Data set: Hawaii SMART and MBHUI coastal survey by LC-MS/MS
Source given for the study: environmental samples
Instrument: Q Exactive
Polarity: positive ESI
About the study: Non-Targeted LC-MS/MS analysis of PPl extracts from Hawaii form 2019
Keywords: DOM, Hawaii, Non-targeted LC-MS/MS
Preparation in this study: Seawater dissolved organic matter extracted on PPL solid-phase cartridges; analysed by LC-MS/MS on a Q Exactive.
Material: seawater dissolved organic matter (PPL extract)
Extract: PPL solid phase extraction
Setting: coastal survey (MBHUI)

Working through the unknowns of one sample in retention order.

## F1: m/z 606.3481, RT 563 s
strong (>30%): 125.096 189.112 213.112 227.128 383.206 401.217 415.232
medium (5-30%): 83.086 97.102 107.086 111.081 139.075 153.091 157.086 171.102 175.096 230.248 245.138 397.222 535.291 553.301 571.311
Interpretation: Tentative composition C29H52NO12+.
Peak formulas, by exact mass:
  m/z 83.086 C6H11+
  m/z 97.102 C7H13+
  m/z 107.086 C8H11+
  m/z 111.081 C7H11O+
  m/z 125.096 C8H13O+
  m/z 139.075 C8H11O2+
  m/z 153.091 C9H13O2+
  m/z 157.086 C8H13O3+
  m/z 171.102 C9H15O3+
  m/z 175.096 C8H15O4+
  m/z 189.112 C9H17O4+
  m/z 213.112 C11H17O4+
  m/z 227.128 C12H19O4+
  m/z 230.248 C14H32NO+
  m/z 245.138 C12H21O5+
  m/z 535.291 C29H43O9+
  m/z 553.301 C29H45O10+

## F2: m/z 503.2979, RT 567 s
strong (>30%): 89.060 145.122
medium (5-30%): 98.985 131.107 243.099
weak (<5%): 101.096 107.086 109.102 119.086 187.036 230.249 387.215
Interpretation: Ion C22H48O10P+, likely [M+H]+ of C22H47O10P; structure open. (p = 0.86).
Peak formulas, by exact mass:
  m/z 89.060 C4H9O2+
  m/z 98.985 H4O4P+
  m/z 131.107 C7H15O2+
  m/z 145.122 C8H17O2+
  m/z 243.099 C8H20O6P+
Candidates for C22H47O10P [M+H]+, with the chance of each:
  CCCCOCCOCCOP(=O)(OCCOCCOCCC)OCCOCCOCCC (in silico) (22%)
  something else (78%)

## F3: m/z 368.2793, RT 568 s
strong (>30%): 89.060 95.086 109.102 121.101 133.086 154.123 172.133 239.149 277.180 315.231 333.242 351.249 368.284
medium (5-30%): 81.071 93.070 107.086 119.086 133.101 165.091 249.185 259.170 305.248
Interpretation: Ion formula C21H38NO4+; adduct and structure open. (p = 1.00).
Peak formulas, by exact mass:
  m/z 81.071 C6H9+
  m/z 93.070 C7H9+
  m/z 95.086 C7H11+
  m/z 107.086 C8H11+
  m/z 109.102 C8H13+
  m/z 119.086 C9H11+
  m/z 121.101 C9H13+
  m/z 133.101 C10H13+
  m/z 154.123 C9H16NO+
  m/z 165.091 C10H13O2+
  m/z 172.133 C9H18NO2+
  m/z 305.248 C20H33O2+
  m/z 368.284 C21H38NO4+ precursor

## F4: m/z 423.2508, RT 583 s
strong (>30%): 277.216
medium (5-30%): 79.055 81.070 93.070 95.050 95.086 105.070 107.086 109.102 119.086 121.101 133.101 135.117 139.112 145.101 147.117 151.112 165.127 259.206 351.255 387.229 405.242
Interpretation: Neutral losses: H2O to 405.242. By mass alone: 165.127 C11H17O+, 151.112 C10H15O+, 147.117 C11H15+, 145.101 C11H13+, 139.112 C9H15O+, 135.117 C10H15+, 133.101 C10H13+, 121.101 C9H13+, 119.086 C9H11+, 109.102 C8H13+, 107.086 C8H11+, 105.070 C8H9+, 95.086 C7H11+, 95.050 C6H7O+, 93.070 C7H9+, 81.070 C6H9+, 79.055 C6H7+. Formula: undetermined. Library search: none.

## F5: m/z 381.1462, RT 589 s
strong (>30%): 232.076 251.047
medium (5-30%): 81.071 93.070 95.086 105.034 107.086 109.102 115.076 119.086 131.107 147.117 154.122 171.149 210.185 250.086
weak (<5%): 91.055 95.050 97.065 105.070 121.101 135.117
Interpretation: By mass alone: 171.149 C9H19N2O+, 147.117 C11H15+, 131.107 C7H15O2+, 119.086 C9H11+, 115.076 C6H11O2+, 109.102 C8H13+, 107.086 C8H11+, 95.086 C7H11+, 93.070 C7H9+. Formula: undetermined. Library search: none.

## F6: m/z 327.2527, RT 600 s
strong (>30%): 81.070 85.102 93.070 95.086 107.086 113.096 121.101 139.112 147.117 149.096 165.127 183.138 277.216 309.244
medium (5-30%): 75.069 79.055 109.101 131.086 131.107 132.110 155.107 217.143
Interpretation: Ion C19H35O4+, likely [M+H]+ of C19H34O4; structure open. Class: Fatty Acyls. (p = 0.94).
Peak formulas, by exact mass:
  m/z 79.055 C6H7+
  m/z 81.070 C6H9+
  m/z 85.102 C6H13+
  m/z 93.070 C7H9+
  m/z 95.086 C7H11+
  m/z 107.086 C8H11+
  m/z 109.101 C8H13+
  m/z 113.096 C7H13O+
  m/z 121.101 C9H13+
  m/z 131.086 C10H11+
  m/z 131.107 C7H15O2+
  m/z 139.112 C9H15O+
  m/z 147.117 C11H15+
  m/z 149.096 C10H13O+
  m/z 155.107 C9H15O2+
  m/z 165.127 C11H17O+
  m/z 183.138 C11H19O2+
  m/z 217.143 C11H21O4+
  m/z 309.244 C19H33O3+

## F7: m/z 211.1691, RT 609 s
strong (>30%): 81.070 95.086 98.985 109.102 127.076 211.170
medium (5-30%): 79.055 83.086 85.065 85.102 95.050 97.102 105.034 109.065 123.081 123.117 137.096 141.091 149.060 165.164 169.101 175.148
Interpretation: Ion C13H23O2+, likely [M+H]+ of C13H22O2; structure open. (p = 0.95).
Peak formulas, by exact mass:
  m/z 79.055 C6H7+
  m/z 81.070 C6H9+
  m/z 83.086 C6H11+
  m/z 85.065 C5H9O+
  m/z 85.102 C6H13+
  m/z 95.050 C6H7O+
  m/z 95.086 C7H11+
  m/z 97.102 C7H13+
  m/z 109.065 C7H9O+
  m/z 109.102 C8H13+
  m/z 123.081 C8H11O+
  m/z 123.117 C9H15+
  m/z 127.076 C7H11O2+
  m/z 137.096 C9H13O+
  m/z 141.091 C8H13O2+
  m/z 165.164 C12H21+
  m/z 175.148 C13H19+
  m/z 211.170 C13H23O2+ precursor

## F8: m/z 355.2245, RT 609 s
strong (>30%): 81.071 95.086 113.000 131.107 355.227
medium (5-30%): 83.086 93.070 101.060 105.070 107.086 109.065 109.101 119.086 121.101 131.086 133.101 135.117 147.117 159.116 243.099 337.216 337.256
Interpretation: Tentative composition C23H31O3+. (p = 0.72).
Peak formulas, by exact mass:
  m/z 81.071 C6H9+
  m/z 83.086 C6H11+
  m/z 93.070 C7H9+
  m/z 95.086 C7H11+
  m/z 101.060 C5H9O2+
  m/z 105.070 C8H9+
  m/z 107.086 C8H11+
  m/z 109.065 C7H9O+
  m/z 109.101 C8H13+
  m/z 119.086 C9H11+
  m/z 121.101 C9H13+
  m/z 131.086 C10H11+
  m/z 131.107 C7H15O2+
  m/z 133.101 C10H13+
  m/z 135.117 C10H15+
  m/z 147.117 C11H15+
  m/z 159.116 C12H15+
  m/z 355.227 C23H31O3+ precursor
